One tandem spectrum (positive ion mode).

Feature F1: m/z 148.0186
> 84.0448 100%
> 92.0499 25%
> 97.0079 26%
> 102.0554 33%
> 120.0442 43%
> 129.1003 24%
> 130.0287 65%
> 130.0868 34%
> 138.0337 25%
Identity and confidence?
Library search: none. No formula scored well. RT 161 s.

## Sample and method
Sample origin: Homo sapiens
Study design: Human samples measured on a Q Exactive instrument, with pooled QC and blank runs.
Sample metadata: method: Q Exactive
Data set: data grenoble-08-06-2020-blabla
Repository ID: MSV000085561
